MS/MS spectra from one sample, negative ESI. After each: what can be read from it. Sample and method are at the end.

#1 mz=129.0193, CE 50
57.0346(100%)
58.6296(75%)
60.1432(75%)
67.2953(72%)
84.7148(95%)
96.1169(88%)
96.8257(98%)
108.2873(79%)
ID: The ion is C5H5O4-. This ion alone may not settle the call. Much of the strong signal is not assigned to this ion. It comes off at 263 s.

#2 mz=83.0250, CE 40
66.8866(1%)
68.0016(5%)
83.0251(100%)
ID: Ion C3H3N2O-, likely [M-H]- of C3H4N2O; structure open. This scan alone may not settle the call. It comes off at 264 s.
Fragment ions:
68.0016 = C2N2O-•
83.0251 = C3H3N2O- precursor

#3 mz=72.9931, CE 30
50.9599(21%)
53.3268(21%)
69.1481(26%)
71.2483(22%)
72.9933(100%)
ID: The ion is C2HO3-. This ion alone may not settle the call. The spectrum may be mixed. It comes off at 265 s.

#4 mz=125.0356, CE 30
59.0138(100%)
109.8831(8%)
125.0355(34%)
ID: Ion C5H5N2O2-, likely [M-H]- of C5H6N2O2; structure open. This scan alone may not settle the call. The spectrum may be mixed. It comes off at 266 s.
Fragment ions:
59.0138 = C2H3O2- (C3H2N2 lost)
125.0355 = C5H5N2O2- precursor

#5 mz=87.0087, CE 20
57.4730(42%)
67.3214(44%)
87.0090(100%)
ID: Best ion formula, uncertain: C3H3O3-. This ion alone may not settle the call. It comes off at 266 s.

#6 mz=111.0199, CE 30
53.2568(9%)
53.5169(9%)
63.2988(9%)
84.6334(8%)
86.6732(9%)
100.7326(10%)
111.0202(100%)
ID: The ion is C4H3N2O2-. This scan alone may not settle the call. It comes off at 267 s.

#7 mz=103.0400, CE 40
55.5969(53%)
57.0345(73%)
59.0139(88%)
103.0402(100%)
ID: The ion is C4H7O3-. The spectrum may be mixed. It comes off at 268 s.
Fragment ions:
57.0345 = C3H5O- (CH2O2 lost)
59.0139 = C2H3O2- (C2H4O lost)
103.0402 = C4H7O3- precursor

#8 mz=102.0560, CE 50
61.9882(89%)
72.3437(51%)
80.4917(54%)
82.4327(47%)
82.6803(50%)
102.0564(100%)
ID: The ion is C4H8NO2-. This scan alone may not settle the call. Much of the strong signal is not assigned to this ion. It comes off at 268 s.

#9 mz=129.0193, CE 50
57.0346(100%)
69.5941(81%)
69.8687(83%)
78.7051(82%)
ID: The ion is C5H5O4-. This scan alone may not settle the call. Much of the strong signal is not assigned to this ion. The spectrum may be mixed. It comes off at 269 s.

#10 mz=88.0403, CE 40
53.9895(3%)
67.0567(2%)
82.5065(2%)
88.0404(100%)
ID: Best ion formula, uncertain: C3H6NO2-. Possibly formed in the source. It comes off at 270 s.

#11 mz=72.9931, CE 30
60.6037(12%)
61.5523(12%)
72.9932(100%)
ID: The ion is C2HO3-. This ion alone may not settle the call. The spectrum may be mixed. It comes off at 271 s.

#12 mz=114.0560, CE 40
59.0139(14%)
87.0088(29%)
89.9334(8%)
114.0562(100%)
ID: Ion C5H8NO2-, likely [M-H]- of C5H9NO2; structure open. It comes off at 271 s.

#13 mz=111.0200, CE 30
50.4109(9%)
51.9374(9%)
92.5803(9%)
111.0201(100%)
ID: The ion is C4H3N2O2-. This scan alone may not settle the call. It comes off at 272 s.

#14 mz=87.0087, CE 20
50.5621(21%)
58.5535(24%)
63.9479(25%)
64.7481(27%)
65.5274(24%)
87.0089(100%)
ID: The ion is C3H3O3-. Possibly formed in the source. It comes off at 272 s.

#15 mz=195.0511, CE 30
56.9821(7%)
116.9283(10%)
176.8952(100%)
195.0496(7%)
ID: Best ion formula, uncertain: C6H11O7-. The spectrum may be mixed. It comes off at 273 s.

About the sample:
Mass spectrometer: Thermo Orbitrap Exploris 120
Run details: method: QC scan range m/z 70-1050; run type: pooled QC; material: Colon; chromatography: HILIC; Atlantis Premier BEH Z-HILIC Column (2.1 × 100 mm, 1.7 μm)
Data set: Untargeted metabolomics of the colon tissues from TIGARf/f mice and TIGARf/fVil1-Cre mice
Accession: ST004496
